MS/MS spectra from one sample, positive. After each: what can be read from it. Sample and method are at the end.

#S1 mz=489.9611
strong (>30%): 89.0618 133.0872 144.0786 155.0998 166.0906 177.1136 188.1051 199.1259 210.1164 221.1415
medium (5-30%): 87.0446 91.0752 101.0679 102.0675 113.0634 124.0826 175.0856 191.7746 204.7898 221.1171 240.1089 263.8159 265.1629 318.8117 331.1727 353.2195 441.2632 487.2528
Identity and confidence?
By mass alone: 91.0752 C4H11O2+, 87.0446 C4H7O2+. RT 3.7 min.

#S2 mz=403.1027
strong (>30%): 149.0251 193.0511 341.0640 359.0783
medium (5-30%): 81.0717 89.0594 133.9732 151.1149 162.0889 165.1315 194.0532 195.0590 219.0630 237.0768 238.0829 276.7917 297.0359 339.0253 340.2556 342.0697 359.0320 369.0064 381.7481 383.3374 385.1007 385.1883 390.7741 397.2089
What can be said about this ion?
Composition C20H19O9+; not identified further. This scan alone may not settle the call. RT 4.2 min.

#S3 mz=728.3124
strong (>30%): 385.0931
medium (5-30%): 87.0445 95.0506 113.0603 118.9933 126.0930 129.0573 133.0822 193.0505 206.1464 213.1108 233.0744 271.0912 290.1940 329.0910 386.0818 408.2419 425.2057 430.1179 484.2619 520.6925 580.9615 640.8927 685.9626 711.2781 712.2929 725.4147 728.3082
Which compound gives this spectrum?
By mass alone: 113.0603 C6H9O2+, 87.0445 C4H7O2+. RT 4.4 min.

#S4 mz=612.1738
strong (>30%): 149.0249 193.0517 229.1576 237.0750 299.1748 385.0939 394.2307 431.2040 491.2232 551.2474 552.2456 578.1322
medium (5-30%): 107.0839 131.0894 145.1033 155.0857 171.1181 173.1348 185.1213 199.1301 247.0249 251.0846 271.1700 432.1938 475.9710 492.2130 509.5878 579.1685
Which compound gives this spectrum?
Best ion formula, uncertain: C30H30NO13+. Another ion of the same compound would help confirm this. RT 5.0 min.

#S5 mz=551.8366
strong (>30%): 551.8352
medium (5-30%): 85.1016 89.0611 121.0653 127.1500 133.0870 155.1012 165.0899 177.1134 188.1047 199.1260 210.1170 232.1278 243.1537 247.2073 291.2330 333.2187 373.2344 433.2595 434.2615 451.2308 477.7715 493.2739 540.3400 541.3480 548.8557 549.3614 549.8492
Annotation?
By mass alone: 121.0653 C8H9O+, 85.1016 C6H13+. RT 6.3 min.

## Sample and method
Source: Homo sapiens
Instrument: maXis impact HD
Study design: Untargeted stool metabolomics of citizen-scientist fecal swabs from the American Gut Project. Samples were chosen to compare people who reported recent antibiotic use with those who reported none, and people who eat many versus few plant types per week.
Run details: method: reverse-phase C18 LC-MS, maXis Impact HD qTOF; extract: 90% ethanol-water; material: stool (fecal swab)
Project: American Gut Phase 1 - Metabolomics
